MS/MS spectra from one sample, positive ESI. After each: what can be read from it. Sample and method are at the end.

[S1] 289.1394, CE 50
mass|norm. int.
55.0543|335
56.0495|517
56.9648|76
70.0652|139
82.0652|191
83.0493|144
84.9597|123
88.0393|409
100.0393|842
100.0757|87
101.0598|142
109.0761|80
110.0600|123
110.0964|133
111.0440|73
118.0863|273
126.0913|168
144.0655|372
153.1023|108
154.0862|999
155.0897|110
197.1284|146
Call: Best ion formula, uncertain: C12H21N2O6+.
Peaks:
- 197.1284 C10H17N2O2+ (C2H4O4 lost)
- 154.0862 C8H12NO2+
- 153.1023 C8H13N2O+
- 144.0655 C6H10NO3+
- 126.0913 C7H12NO+
- 118.0863 C5H12NO2+
- 111.0440 C6H7O2+
- 110.0964 C7H12N+
- 110.0600 C6H8NO+
- 109.0761 C6H9N2+
- 101.0598 C5H9O2+
- 100.0757 C5H10NO+
- 100.0393 C4H6NO2+
- 88.0393 C3H6NO2+
- 83.0493 C5H7O+
- 82.0652 C5H8N+
- 70.0652 C4H8N+
- 56.0495 C3H6N+
- 55.0543 C4H7+

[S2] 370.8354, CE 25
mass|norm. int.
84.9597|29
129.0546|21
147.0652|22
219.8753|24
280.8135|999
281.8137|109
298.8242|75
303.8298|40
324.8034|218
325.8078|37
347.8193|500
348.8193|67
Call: Likely inorganic or metal-containing ion.

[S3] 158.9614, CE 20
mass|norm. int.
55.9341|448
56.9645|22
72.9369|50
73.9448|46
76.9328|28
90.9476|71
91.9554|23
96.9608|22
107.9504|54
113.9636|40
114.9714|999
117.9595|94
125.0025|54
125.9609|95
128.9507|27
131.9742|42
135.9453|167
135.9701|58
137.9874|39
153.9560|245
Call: Likely inorganic or metal-containing ion.

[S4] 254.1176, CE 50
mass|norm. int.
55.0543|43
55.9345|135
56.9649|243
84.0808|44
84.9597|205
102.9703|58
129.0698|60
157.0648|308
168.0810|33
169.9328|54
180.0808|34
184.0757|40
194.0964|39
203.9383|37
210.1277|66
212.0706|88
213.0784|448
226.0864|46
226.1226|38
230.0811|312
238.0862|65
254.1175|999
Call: Best ion formula, uncertain: C16H16NO2+.
Peaks:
- 254.1175 precursor
- 238.0862 C15H12NO2+ (CH4 lost)
- 226.1226 C15H16NO+ (CO lost)
- 226.0864 C14H12NO2+ (C2H4 lost)
- 213.0784 C13H11NO2+•
- 212.0706 C13H10NO2+ (C3H6 lost)
- 210.1277 C15H16N+ (CO2 lost)
- 194.0964 C14H12N+ (C2H4O2 lost)
- 184.0757 C12H10NO+ (C4H6O lost)
- 180.0808 C13H10N+ (C3H6O2 lost)
- 168.0810 C12H10N+ (C4H6O2 lost)
- 157.0648 C11H9O+ (C5H7NO lost)
- 129.0698 C10H9+
- 84.0808 C5H10N+
- 55.0543 C4H7+

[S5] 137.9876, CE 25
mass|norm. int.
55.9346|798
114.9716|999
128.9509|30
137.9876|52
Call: Likely inorganic or metal-containing ion.

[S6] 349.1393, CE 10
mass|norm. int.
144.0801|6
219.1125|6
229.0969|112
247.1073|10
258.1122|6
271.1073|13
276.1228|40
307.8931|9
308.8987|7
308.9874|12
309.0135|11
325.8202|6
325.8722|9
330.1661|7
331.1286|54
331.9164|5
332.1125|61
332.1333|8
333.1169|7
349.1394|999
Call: Best ion formula, uncertain: C17H21N2O6+.
Peaks:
- 349.1394 precursor
- 332.1125 C17H18NO6+ (NH3 lost)
- 331.1286 C17H19N2O5+ (H2O lost)
- 276.1228 C15H18NO4+ (C2H3NO2 lost)
- 271.1073 C15H15N2O3+ (C2H6O3 lost)
- 258.1122 C15H16NO3+ (C2H5NO3 lost)
- 247.1073 C13H15N2O3+
- 229.0969 C13H13N2O2+
- 219.1125 C12H15N2O2+
- 144.0801 C10H10N+

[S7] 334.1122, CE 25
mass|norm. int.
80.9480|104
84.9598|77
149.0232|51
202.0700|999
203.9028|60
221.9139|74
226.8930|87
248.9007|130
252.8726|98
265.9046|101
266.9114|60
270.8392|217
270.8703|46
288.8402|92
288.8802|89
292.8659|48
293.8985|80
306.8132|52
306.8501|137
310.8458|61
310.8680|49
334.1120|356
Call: C12H17N5NaO5+; most likely C12H17N5O5 as [M+Na]+. No structure assigned. Another ion of the same compound would help confirm this.
Peaks:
- 334.1120 precursor
- 202.0700 C7H9N5NaO+
- 149.0232 C8H5O3+

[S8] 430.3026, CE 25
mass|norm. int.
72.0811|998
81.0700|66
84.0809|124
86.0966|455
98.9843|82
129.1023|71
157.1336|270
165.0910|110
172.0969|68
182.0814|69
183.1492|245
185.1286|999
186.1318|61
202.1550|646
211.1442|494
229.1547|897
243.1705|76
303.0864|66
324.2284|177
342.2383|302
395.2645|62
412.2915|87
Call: Best ion formula, uncertain: C20H40N5O5+.
Peaks:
- 412.2915 C20H38N5O4+ (H2O lost)
- 395.2645 C20H35N4O4+ (H2O + NH3 lost)
- 342.2383 C17H32N3O4+ (C3H8N2O lost)
- 324.2284 C17H30N3O3+
- 243.1705 C12H23N2O3+
- 229.1547 C11H21N2O3+
- 211.1442 C11H19N2O2+
- 202.1550 C9H20N3O2+
- 185.1286 C9H17N2O2+
- 183.1492 C10H19N2O+
- 182.0814 C9H12NO3+
- 172.0969 C8H14NO3+
- 165.0910 C10H13O2+
- 157.1336 C8H17N2O+
- 129.1023 C6H13N2O+
- 86.0966 C5H12N+
- 84.0809 C5H10N+
- 81.0700 C6H9+
- 72.0811 C4H10N+

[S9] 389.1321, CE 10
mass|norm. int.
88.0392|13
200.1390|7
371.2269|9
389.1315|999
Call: The ion is C17H22N2NaO7+. A better scan would help confirm this.

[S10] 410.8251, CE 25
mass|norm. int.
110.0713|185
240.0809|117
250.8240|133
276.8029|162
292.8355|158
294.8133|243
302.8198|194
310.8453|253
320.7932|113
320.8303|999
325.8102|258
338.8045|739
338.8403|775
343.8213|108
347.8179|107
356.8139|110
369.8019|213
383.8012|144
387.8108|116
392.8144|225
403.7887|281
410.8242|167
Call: Likely inorganic or metal-containing ion.

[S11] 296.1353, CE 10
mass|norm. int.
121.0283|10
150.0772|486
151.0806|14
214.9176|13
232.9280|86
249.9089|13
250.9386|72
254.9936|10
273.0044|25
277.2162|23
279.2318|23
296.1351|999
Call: Best ion formula, uncertain: C12H18N5O4+. Possibly formed in the source.
Peaks:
- 296.1351 precursor
- 150.0772 C6H8N5+

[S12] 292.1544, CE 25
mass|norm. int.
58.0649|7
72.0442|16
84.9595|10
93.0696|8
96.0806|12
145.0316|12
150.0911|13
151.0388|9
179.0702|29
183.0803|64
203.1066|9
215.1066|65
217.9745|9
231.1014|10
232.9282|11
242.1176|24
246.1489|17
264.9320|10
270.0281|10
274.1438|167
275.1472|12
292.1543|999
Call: C16H22NO4+; most likely C16H21NO4 as [M+H]+. No structure assigned.
Peaks:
- 292.1543 precursor
- 274.1438 C16H20NO3+ (H2O lost)
- 246.1489 C15H20NO2+ (CH2O2 lost)
- 242.1176 C15H16NO2+ (CH6O2 lost)
- 231.1014 C14H15O3+ (C2H7NO lost)
- 215.1066 C14H15O2+ (C2H7NO2 lost)
- 203.1066 C13H15O2+ (C3H7NO2 lost)
- 183.0803 C13H11O+
- 179.0702 C10H11O3+
- 151.0388 C8H7O3+
- 150.0911 C9H12NO+
- 96.0806 C6H10N+
- 93.0696 C7H9+
- 72.0442 C3H6NO+
- 58.0649 C3H8N+

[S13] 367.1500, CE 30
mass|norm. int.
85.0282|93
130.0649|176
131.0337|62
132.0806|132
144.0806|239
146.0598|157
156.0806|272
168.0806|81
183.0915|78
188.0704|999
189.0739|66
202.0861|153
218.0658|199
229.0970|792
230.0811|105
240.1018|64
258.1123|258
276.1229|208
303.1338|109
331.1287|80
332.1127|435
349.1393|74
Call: [M+H]+ of C17H22N2O7; best candidate, uncertain: 1-beta-D-Glucopyranosyl-L-tryptophan, NC(Cc1cn(C2OC(CO)C(O)C(O)C2O)c2ccccc12)C(=O)O.
Peaks:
- 349.1393 C17H21N2O6+ (H2O lost)
- 332.1127 C17H18NO6+ (H2O + NH3 lost)
- 331.1287 C17H19N2O5+ (2 H2O lost)
- 303.1338 C16H19N2O4+ (CH2O2 + H2O lost)
- 276.1229 C15H18NO4+ (C2H5NO3 lost)
- 258.1123 C15H16NO3+
- 240.1018 C15H14NO2+
- 230.0811 C13H12NO3+
- 229.0970 C13H13N2O2+
- 218.0658 C8H12NO6+
- 202.0861 C12H12NO2+
- 188.0704 C11H10NO2+
- 183.0915 C12H11N2+
- 168.0806 C12H10N+
- 156.0806 C11H10N+
- 146.0598 C9H8NO+
- 144.0806 C10H10N+
- 132.0806 C9H10N+
- 131.0337 C5H7O4+
- 130.0649 C9H8N+
- 85.0282 C4H5O2+
Chance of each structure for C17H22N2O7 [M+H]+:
- 1-beta-D-Glucopyranosyl-L-tryptophan, NC(Cc1cn(C2OC(CO)C(O)C(O)C2O)c2ccccc12)C(=O)O: 0.70
- Tryptophan 2-C-mannoside, NC(Cc1c(C2OC(CO)C(O)C(O)C2O)[nH]c2ccccc12)C(=O)O: 0.09
- other: 0.21

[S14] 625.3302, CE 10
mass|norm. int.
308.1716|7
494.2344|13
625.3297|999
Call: Tentatively CCC(C)C(NC(=O)C(CC(=O)O)NC(=O)C(NC(=O)C(C)NC(=O)C(Cc1cnc[nH]1)NC(=O)C(C)N)C(C)C)C(=O)O or a related isomer (C27H44N8O9, [M+H]+). Class: Polypeptides. A better scan would help confirm this.
Peaks:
- 625.3297 precursor
- 494.2344 C21H32N7O7+
- 308.1716 C14H22N5O3+

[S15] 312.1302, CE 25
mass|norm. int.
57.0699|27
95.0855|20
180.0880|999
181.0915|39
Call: Tentatively N2,N2-Dimethylguanosine, CN(C)c1nc2c(ncn2C2OC(CO)C(O)C2O)c(=O)[nH]1 or a related isomer (C12H17N5O5, [M+H]+).
Peaks:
- 180.0880 C7H10N5O+
Chance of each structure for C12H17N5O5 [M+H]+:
- N2,N2-Dimethylguanosine, CN(C)c1nc2c(ncn2C2OC(CO)C(O)C2O)c(=O)[nH]1: 0.28
- CCNc1nc2c(=O)[nH]cnc2n1C1OC(CO)C(O)C1O: 0.04
- other: 0.68

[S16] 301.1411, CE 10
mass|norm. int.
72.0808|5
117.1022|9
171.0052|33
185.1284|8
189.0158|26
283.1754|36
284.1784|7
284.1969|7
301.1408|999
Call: The ion is C16H22NaO4+.

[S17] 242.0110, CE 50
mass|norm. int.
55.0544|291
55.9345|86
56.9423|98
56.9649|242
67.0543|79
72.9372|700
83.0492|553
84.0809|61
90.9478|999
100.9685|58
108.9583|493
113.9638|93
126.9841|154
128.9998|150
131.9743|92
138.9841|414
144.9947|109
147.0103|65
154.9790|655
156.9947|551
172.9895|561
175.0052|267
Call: Likely iron adduct ion: FeC8H12NO4+.

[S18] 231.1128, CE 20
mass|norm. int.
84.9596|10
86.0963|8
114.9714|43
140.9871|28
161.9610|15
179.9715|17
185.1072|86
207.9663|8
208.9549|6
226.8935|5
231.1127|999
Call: Best ion formula, uncertain: C13H15N2O2+.

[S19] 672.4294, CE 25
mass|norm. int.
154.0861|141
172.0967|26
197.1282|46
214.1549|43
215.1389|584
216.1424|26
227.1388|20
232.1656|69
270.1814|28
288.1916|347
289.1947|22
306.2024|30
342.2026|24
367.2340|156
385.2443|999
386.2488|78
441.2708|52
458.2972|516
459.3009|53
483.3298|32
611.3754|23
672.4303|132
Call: Best ion formula, uncertain: C31H58N7O9+.
Peaks:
- 672.4303 precursor
- 458.2972 C21H40N5O6+
- 441.2708 C21H37N4O6+
- 367.2340 C18H31N4O4+
- 288.1916 C13H26N3O4+
- 232.1656 C10H22N3O3+
- 215.1389 C10H19N2O3+
- 214.1549 C10H20N3O2+
- 197.1282 C10H17N2O2+
- 154.0861 C8H12NO2+

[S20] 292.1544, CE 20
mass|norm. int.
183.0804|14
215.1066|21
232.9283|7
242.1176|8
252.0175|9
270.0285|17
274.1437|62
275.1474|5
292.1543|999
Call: C16H22NO4+; most likely C16H21NO4 as [M+H]+. No structure assigned. A better scan would help confirm this.
Peaks:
- 292.1543 precursor
- 274.1437 C16H20NO3+ (H2O lost)
- 242.1176 C15H16NO2+ (CH6O2 lost)
- 215.1066 C14H15O2+ (C2H7NO2 lost)
- 183.0804 C13H11O+

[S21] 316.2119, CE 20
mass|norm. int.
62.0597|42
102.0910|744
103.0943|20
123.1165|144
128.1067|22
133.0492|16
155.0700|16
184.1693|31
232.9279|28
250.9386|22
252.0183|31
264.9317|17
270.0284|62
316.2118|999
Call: C16H30NO5+; most likely C16H29NO5 as [M+H]+. No structure assigned.
Peaks:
- 316.2118 precursor
- 184.1693 C11H22NO+
- 123.1165 C9H15+
- 102.0910 C5H12NO+
- 62.0597 C2H8NO+
Chance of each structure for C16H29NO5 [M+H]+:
- COC(=O)CCC(=O)OCCN1C(C)(C)CC(O)CC1(C)C: 0.11
- CC1(C)CC(OC(=O)CCCC(=O)O)CC(C)(C)N1CCO (in silico): 0.03
- COC(=O)CCC(=O)OC1CC(C)(C)N(CCO)C(C)(C)C1 (in silico): 0.03
- other: 0.83

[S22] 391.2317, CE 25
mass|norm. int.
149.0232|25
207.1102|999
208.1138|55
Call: Best ion formula, uncertain: C18H32N4NaO4+.
Peaks:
- 207.1102 C9H16N2NaO2+

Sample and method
Study organism: Homo sapiens
Title: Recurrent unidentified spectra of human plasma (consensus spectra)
